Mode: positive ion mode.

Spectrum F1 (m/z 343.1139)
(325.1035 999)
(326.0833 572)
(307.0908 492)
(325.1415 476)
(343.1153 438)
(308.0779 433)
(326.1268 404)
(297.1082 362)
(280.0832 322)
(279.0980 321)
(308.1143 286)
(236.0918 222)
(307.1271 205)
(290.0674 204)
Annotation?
Tentative composition C14H19N2O8+. It comes off at 1.1 min.

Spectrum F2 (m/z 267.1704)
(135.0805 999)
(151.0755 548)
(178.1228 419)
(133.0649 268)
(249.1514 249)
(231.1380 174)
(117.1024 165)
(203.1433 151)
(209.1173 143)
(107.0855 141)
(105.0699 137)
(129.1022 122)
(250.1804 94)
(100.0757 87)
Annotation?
Fragment formulas: 151.0755 C9H11O2+, 135.0805 C9H11O+. Tentative composition C14H23N2O3+. It comes off at 5.5 min.

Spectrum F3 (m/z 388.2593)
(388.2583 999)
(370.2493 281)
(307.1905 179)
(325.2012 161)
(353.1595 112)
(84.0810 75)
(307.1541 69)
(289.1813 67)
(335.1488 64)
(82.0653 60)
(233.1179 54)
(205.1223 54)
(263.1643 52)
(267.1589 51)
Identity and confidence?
The ion is C22H34N3O3+. This scan alone may not settle the call. It comes off at 5.7 min.

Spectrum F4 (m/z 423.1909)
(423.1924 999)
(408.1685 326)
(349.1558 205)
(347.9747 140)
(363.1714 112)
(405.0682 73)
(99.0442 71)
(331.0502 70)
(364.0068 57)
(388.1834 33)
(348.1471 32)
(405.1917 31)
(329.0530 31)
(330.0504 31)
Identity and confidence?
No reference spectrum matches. Formula: undetermined. Small ions: 99.0442 C5H7O2+. It comes off at 6.4 min.

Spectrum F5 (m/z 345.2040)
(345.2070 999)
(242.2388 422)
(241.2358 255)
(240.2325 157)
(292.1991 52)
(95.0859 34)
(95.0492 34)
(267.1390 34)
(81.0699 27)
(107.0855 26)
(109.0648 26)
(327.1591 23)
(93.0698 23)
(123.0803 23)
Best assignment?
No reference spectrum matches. Formula: undetermined. Small ions: 123.0803 C8H11O+, 109.0648 C7H9O+, 107.0855 C8H11+, 95.0859 C7H11+, 95.0492 C6H7O+, 93.0698 C7H9+, 81.0699 C6H9+. It comes off at 8.6 min.

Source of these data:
Source given for the study: environmental samples
MS platform: Q Exactive
Study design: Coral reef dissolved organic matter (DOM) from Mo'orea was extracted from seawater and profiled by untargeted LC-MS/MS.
Material: seawater DOM (PPL extract)
Method: Q Exactive LC-MS/MS, PPL extract
Setting: coral reef, Mo'orea
Study: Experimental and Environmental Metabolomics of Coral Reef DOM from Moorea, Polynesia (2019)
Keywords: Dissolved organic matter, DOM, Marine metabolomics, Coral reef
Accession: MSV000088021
